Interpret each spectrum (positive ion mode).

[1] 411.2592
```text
> 84.0804 45 (C5H10N+)
> 109.0665 40
> 116.0734 245
> 117.0745 74
> 131.0422 36
> 138.0517 56
> 155.0784 35
> 156.0859 40
> 171.1481 108 (C9H19N2O+)
> 185.0591 40 (C12H9O2+)
> 213.1238 999 (C10H17N2O3+ loss of C10H18N2O2)
> 214.1227 116 (C14H16NO+ loss of C6H19N3O4)
> 226.1139 36
> 241.0842 39
> 295.0613 38
> 307.0798 36
> 350.1408 45
```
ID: Likely CC(C)C(N)C(=O)NC(C(=O)N1CCCC1C(=O)N1CCCC1C(=O)O)C(C)C or a close isomer (C20H34N4O5, [M+H]+). Likely class: Polypeptides. Estimated probability 0.76. tR 2.1 min.
Chance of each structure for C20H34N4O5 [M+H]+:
  CC(C)C(N)C(=O)NC(C(=O)N1CCCC1C(=O)N1CCCC1C(=O)O)C(C)C 0.76
  something else 0.24

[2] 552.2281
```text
> 84.0802 40 (C5H10N+)
> 95.0119 35
> 116.0700 53 (C5H10NO2+)
> 135.0596 34
> 136.0765 978 (C8H10NO+)
> 137.0821 60
> 159.0760 127 (C6H11N2O3+)
> 182.1022 37
> 184.0891 41
> 187.0750 111 (C12H11O2+)
> 203.1031 999 (C8H15N2O4+)
> 204.1099 88
> 217.1116 40
> 245.0858 34
> 259.0808 45
> 273.9881 32
> 324.0662 33
> 332.1326 35
> 338.1252 31
> 366.1632 37
```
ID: [M+H]+ of C24H33N5O10; a weak lead is CC(NC(=O)C(N)CC(=O)O)C(=O)NC(Cc1ccc(O)cc1)C(=O)N1CCCC1C(=O)NC(CO)C(=O)O or something close to it. Likely class: Polypeptides. Estimated probability 0.53. tR 1.3 min.
Chance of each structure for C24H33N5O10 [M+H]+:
  CC(NC(=O)C(N)CC(=O)O)C(=O)NC(Cc1ccc(O)cc1)C(=O)N1CCCC1C(=O)NC(CO)C(=O)O 0.53
  something else 0.47

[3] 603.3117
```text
> 136.0743 68 (C8H10NO+)
> 147.0785 139
> 169.1339 52 (C9H17N2O+)
> 197.1295 190 (C10H17N2O2+)
> 217.1183 44
> 227.1036 45
> 233.1289 63 (C13H17N2O2+)
> 244.1293 999 (C10H18N3O4+)
> 245.1319 120
> 261.1233 53 (C14H17N2O3+)
> 360.1927 43
> 407.1946 54
> 504.2409 31
> 603.3122 124 (C29H43N6O8+ precursor)
```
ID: Likely CC(C)C(N)C(=O)N1CCCC1C(=O)NC(Cc1ccc(O)cc1)C(=O)N1CCCC1C(=O)NC(CCC(N)=O)C(=O)O or a close isomer (C29H42N6O8, [M+H]+). Estimated probability 0.77. tR 2.6 min.
Chance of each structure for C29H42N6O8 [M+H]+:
  CC(C)C(N)C(=O)N1CCCC1C(=O)NC(Cc1ccc(O)cc1)C(=O)N1CCCC1C(=O)NC(CCC(N)=O)C(=O)O 0.77
  something else 0.23

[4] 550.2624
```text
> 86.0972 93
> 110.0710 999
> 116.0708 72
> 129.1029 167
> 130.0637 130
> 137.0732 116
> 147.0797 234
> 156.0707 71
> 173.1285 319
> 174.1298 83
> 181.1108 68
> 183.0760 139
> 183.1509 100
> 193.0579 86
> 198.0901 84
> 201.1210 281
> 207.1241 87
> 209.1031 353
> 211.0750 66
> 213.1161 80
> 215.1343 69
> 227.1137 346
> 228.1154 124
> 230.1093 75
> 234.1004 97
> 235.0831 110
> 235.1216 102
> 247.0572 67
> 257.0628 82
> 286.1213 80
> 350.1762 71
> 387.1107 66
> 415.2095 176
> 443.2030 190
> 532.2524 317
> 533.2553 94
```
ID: Losses from the precursor: H2O to 532.2524. Low-mass fragments fit 116.0708 C5H10NO2+, 86.0972 C5H12N+. tR 2.6 min.

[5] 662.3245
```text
> 102.0521 75
> 116.0739 53
> 130.0481 60
> 147.0767 171 (C5H11N2O3+)
> 148.0783 78
> 159.0779 81
> 171.0772 75 (C7H11N2O3+)
> 175.0927 52
> 187.0695 74
> 203.1004 128
> 204.1015 51
> 215.1365 135
> 217.1184 224
> 218.1164 50
> 229.1145 109
> 230.1024 63
> 244.1299 999
> 245.1280 225
> 246.0748 52
> 249.1005 213
> 250.1051 82
> 278.1277 74 (C17H16N3O+)
> 306.1211 712
> 314.1794 125
> 332.1388 103
> 333.1476 108
> 334.1557 53
> 391.2084 359
> 401.1979 52
> 419.2006 319
> 435.2188 53
> 444.1685 50
> 497.1832 51
> 566.2574 63 (C24H36N7O9+ loss of C5H8N2)
> 659.3566 51
> 662.3179 148 (C29H44N9O9+ precursor)
```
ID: Ion C29H44N9O9+, likely [M+H]+ of C29H43N9O9; structure open. Likely class: Polypeptides. This scan alone may not settle the call. Estimated probability 0.92. tR 2.6 min.
Chance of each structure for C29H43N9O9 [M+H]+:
  CC(C)CC(NC(=O)CNC(=O)C(Cc1cnc[nH]1)NC(=O)C1CCC(=O)N1)C(=O)N1CCCC1C(=O)NC(CCC(N)=O)C(=O)O (in silico) 0.11
  CCC(C)C(NC(=O)CNC(=O)C(Cc1cnc[nH]1)NC(=O)C1CCC(=O)N1)C(=O)N1CCCC1C(=O)NC(CCC(N)=O)C(=O)O (in silico) 0.08
  something else 0.81

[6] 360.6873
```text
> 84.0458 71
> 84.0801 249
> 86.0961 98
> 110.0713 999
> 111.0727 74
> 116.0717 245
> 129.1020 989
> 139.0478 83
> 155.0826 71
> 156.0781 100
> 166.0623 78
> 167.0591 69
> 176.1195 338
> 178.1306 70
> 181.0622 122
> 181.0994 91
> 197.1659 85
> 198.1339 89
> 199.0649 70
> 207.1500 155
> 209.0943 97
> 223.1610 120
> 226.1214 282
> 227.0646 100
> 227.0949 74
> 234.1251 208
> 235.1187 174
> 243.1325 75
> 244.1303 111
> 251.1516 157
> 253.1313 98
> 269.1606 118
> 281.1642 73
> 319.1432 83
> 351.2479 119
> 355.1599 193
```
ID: Low-mass fragments fit 116.0717 C5H10NO2+, 86.0961 C5H12N+, 84.0801 C5H10N+, 84.0458 C4H6NO+. Often a marker: 84.0801 (lysine or pipecolate immonium); isomers are possible. tR 2.2 min.

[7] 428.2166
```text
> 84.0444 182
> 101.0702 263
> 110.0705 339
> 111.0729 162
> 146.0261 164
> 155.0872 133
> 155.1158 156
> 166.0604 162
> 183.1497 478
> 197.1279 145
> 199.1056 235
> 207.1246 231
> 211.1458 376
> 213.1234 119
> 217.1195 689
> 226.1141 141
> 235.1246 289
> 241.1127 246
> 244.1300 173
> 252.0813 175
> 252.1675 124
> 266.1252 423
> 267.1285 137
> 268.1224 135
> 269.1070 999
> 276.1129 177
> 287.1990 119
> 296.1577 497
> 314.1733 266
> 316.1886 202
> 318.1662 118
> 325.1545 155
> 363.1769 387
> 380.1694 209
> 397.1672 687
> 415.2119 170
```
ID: Losses from the precursor: C2H8NO4P to 287.1990. Low-mass fragments fit 101.0702 C4H9N2O+. tR 2.6 min.

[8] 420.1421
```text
> 84.0790 47 (C5H10N+)
> 100.0218 144 (C4H6NS+)
> 130.0491 51 (C5H8NO3+)
> 146.0275 999 (C5H8NO2S+)
> 147.0309 105
> 148.0221 60
> 148.0608 56 (C5H10NO4+)
> 189.0849 38
> 245.0990 120
> 254.1458 35
```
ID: Ion C16H26N3O8S+, likely [M+H]+ of C16H25N3O8S; structure open. Estimated probability 0.76. tR 2.4 min.

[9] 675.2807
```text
> 185.0895 178
> 203.1046 55
> 244.1341 108 (C15H18NO2+)
> 245.0780 195
> 264.1184 62 (C9H18N3O6+)
> 284.1540 61 (C8H22N5O6+)
> 295.1161 56
> 298.1371 112
> 314.1316 94
> 322.1148 98
> 332.1427 999
> 333.1497 68
> 335.1553 58
> 340.1591 54
> 353.0223 76
> 390.2227 55
> 402.2267 55
> 417.2005 77
> 443.1202 58
> 630.3051 57
> 660.2607 52
```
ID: Ion formula probably C27H43N6O14+. This scan alone may not settle the call. Estimated probability 0.65. tR 1.7 min.

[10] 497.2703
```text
> 86.0948 39
> 98.0574 34
> 110.0707 35
> 115.0901 38
> 116.0745 31
> 127.0856 270 (C6H11N2O+)
> 128.0932 51
> 129.1027 71 (C6H13N2O+)
> 133.0601 122 (C4H9N2O3+)
> 136.0720 50 (C3H10N3O3+)
> 147.0857 34
> 155.0805 694 (C7H11N2O2+)
> 156.0862 56
> 158.1156 89
> 167.1581 34
> 169.0368 47
> 170.0430 46
> 173.1071 34
> 185.0952 33
> 194.1207 34
> 195.0840 53
> 206.1444 32
> 211.1498 46
> 213.0884 277
> 214.0675 36
> 217.1316 43
> 222.1528 33
> 230.1130 999 (C9H16N3O4+)
> 231.1140 129
> 240.1679 47
> 241.0837 40
> 250.1572 110
> 268.0938 36
> 276.1242 30
> 292.0867 33
> 293.0245 31
```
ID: [M+H]+ of C22H36N6O7; a weak lead is CCC(C)C(NC(=O)C1CCCN1C(=O)CN)C(=O)N1CCCC1C(=O)NC(CC(N)=O)C(=O)O or something close to it. Likely class: Polypeptides. Estimated probability 0.52. tR 2.4 min.
Chance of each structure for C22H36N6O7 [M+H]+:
  CCC(C)C(NC(=O)C1CCCN1C(=O)CN)C(=O)N1CCCC1C(=O)NC(CC(N)=O)C(=O)O 0.30
  CC(C)CC(NC(=O)C1CCCN1C(=O)CN)C(=O)N1CCCC1C(=O)NC(CC(N)=O)C(=O)O (in silico) 0.10
  something else 0.60

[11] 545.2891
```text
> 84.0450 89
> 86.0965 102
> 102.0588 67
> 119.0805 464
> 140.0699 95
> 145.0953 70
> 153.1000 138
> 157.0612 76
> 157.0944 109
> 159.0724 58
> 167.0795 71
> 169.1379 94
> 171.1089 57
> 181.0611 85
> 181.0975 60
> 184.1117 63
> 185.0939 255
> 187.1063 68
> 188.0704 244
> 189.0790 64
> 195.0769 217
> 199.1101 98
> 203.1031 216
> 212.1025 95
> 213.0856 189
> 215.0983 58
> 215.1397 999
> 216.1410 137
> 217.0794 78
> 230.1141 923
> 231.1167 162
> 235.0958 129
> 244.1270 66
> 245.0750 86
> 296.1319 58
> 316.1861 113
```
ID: Low-mass fragments fit 145.0953 C6H13N2O2+, 86.0965 C5H12N+, 84.0450 C4H6NO+. tR 1.1 min.

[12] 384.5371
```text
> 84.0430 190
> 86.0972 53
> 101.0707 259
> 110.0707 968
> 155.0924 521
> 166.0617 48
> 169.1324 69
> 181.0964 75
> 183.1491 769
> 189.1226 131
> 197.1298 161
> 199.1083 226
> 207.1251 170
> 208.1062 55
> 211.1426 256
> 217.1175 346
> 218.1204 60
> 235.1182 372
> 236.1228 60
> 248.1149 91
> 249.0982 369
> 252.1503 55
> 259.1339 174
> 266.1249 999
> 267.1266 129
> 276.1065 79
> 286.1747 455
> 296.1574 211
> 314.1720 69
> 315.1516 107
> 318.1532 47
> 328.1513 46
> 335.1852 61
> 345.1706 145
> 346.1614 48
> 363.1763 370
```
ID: Low-mass fragments fit 101.0707 C4H9N2O+, 86.0972 C5H12N+. tR 2.4 min.

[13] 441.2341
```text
> 86.0954 57 (C5H12N+)
> 116.0706 123 (C5H10NO2+)
> 129.0684 52 (C10H9+)
> 130.0517 165
> 133.0563 57
> 144.0813 56 (C10H10N+)
> 146.0633 68
> 147.0760 619 (C5H11N2O3+)
> 158.0949 53 (C11H12N+)
> 169.1333 243 (C9H17N2O+)
> 170.1375 73
> 173.1306 380 (C13H17+)
> 185.1630 65 (C10H21N2O+)
> 186.0515 53 (C6H8N3O4+)
> 188.0712 319 (C11H10NO2+)
> 189.1066 58
> 197.1268 133 (C10H17N2O2+)
> 198.1333 50
> 200.1352 64
> 201.1158 81
> 207.0885 64
> 209.0878 67 (C5H13N4O5+)
> 209.9348 53
> 214.0608 52 (C11H8N3O2+)
> 227.1039 491
> 230.1097 267
> 244.1282 999 (C10H18N3O4+ loss of C10H15NO3)
> 265.0738 51
> 307.1559 62
> 329.1948 50
> 356.1112 58
```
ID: Ion C20H33N4O7+, likely [M+H]+ of C20H32N4O7; structure open. Estimated probability 0.81. tR 1.1 min.

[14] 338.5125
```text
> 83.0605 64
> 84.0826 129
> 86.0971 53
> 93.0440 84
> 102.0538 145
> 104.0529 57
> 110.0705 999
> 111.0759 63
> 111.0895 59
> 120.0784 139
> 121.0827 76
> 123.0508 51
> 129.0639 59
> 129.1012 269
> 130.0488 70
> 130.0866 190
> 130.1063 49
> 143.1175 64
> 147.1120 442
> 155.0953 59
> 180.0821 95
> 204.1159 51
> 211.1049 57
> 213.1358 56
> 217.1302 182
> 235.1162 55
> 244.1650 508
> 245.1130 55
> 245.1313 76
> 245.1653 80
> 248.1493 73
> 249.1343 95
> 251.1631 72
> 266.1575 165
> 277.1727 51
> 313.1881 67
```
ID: Low-mass fragments fit 102.0538 C4H8NO2+, 86.0971 C5H12N+. tR 2.5 min.

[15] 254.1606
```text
> 95.0584 31
> 95.0857 44 (C7H11+ loss of C4H9N5O2)
> 97.0764 42 (C5H9N2+ loss of C6H11N3O2)
> 98.0597 465 (C5H8NO+ loss of C6H12N4O)
> 99.0678 73
> 110.0683 54
> 111.0713 33
> 122.0958 137 (C8H12N+ loss of C3H8N4O2)
> 123.0993 36
> 125.0711 726 (C6H9N2O+ loss of C5H11N3O)
> 150.0943 48
> 153.0647 41 (C7H9N2O2+ loss of C4H11N3)
> 154.0746 85
> 167.1169 619 (C9H15N2O+ loss of C2H5N3O)
> 168.1225 60
> 193.0972 36
> 194.1300 113 (C10H16N3O+ loss of CH4N2O)
> 195.1133 999 (C10H15N2O2+ loss of CH5N3)
> 196.1164 108
> 209.0363 30
```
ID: [M+H]+ of C11H19N5O2; a weak lead is Verpacamide A, NC(N)=NCCCC1NC(=O)C2CCCN2C1=O or something close to it. Estimated probability 0.66. tR 0.4 min.
Chance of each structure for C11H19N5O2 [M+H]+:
  Verpacamide A, NC(N)=NCCCC1NC(=O)C2CCCN2C1=O 0.66
  something else 0.34

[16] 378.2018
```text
> 91.0535 78 (C7H7+)
> 109.9938 72
> 111.0752 47
> 115.0873 51 (C5H11N2O+)
> 116.0707 89 (C5H10NO2+)
> 117.0738 48
> 119.0489 112 (C8H7O+)
> 136.0753 999 (C8H10NO+)
> 137.0833 55
> 164.0706 95 (C9H10NO2+)
> 169.1155 52
> 181.1093 45
> 235.1455 107
> 245.1193 46
> 332.1920 45
```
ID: Likely Tyr-Val-Pro, CC(C)C(NC(=O)C(N)Cc1ccc(O)cc1)C(=O)N1CCCC1C(=O)O or a close isomer (C19H27N3O5, [M+H]+). Likely class: Carboxylic acids and derivatives. Estimated probability 0.76. tR 2.0 min.
Chance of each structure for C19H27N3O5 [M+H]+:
  Tyr-Val-Pro, CC(C)C(NC(=O)C(N)Cc1ccc(O)cc1)C(=O)N1CCCC1C(=O)O 0.76
  something else 0.24

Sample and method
Mass spectrometer: maXis
Setting: bioreactor
Time: 1 h
Treatment: Tyrosocholic acid
Data set: Bile Acid Bioreactor Samples
